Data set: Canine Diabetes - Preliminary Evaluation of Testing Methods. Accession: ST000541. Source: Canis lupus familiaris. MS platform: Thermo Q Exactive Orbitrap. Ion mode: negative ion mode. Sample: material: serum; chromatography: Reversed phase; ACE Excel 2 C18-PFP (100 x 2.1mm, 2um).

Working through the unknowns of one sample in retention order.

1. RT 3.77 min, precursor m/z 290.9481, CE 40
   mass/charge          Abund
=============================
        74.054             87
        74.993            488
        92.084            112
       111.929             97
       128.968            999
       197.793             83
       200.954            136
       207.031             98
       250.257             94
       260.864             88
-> Reads as inorganic or metal-containing ion. This scan alone may not settle the call. Estimated probability 0.78. The spectrum may be mixed.

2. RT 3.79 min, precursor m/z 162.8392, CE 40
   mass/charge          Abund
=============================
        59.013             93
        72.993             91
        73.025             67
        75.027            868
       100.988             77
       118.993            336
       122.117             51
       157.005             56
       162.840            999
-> Not annotated. The spectrum may be mixed.

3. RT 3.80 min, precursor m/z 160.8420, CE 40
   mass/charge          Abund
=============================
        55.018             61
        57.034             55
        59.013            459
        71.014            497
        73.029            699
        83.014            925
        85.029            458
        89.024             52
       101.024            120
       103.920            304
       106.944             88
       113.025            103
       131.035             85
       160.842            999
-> Unknown. The spectrum may be mixed.

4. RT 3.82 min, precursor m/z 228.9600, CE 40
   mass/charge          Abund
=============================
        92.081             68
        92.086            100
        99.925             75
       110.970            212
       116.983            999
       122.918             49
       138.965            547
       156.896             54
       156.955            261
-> Reads as inorganic or metal-containing ion. Estimated probability 0.80.

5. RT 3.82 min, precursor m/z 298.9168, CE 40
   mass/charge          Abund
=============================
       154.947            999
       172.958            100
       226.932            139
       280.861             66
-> Reads as inorganic or metal-containing ion. Estimated probability 0.80.

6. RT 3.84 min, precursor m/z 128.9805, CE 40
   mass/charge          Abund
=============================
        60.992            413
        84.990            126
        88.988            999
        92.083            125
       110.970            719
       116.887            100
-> Losses from the precursor: H2O to 110.970, CO2 to 84.990.

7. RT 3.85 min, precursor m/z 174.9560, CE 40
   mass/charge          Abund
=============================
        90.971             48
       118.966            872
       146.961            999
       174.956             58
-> Likely calcium adduct ion: CaC3H3O6-. Estimated probability 0.89.

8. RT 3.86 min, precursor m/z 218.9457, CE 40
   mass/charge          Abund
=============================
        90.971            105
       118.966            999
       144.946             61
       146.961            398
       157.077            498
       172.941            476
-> Reads as inorganic or metal-containing ion. Estimated probability 0.80.

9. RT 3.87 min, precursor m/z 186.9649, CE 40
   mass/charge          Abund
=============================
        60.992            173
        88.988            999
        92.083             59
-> Reads as inorganic or metal-containing ion. This scan alone may not settle the call. Estimated probability 0.78.

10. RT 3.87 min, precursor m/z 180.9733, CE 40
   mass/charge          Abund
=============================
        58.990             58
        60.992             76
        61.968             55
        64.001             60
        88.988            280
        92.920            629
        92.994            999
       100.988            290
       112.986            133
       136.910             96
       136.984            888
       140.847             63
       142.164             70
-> Reads as inorganic or metal-containing ion. Estimated probability 0.80.

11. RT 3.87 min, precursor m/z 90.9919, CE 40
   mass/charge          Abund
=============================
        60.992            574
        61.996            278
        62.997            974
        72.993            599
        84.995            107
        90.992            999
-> Losses from the precursor: CO to 62.997. The spectrum may be mixed.

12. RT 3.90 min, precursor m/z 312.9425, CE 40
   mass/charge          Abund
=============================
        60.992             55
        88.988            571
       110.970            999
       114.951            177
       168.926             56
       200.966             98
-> Reads as inorganic or metal-containing ion. Estimated probability 0.80.

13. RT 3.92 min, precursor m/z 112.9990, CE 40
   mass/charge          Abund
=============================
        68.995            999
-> Composition C3HN2O3-; not identified further. Much of the strong signal is not assigned to this ion. The spectrum may be mixed.

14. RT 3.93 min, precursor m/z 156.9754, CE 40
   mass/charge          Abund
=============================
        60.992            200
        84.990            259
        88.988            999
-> Likely magnesium adduct ion: MgC5H2O3Na-. Estimated probability 0.51.

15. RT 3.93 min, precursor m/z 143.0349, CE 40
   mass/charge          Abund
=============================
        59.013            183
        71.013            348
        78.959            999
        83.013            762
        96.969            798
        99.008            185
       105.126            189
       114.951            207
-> Composition C6H7O4-; not identified further. Much of the strong signal is not assigned to this ion.

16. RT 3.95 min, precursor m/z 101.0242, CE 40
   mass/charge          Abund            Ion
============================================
        72.993            999 C2HO3- loss of C2H4
        73.029             54 C3H5O2- loss of CO
       101.024             54 C4H5O3- precursor
-> Best ion formula, uncertain: C4H5O3-. Estimated probability 0.67.
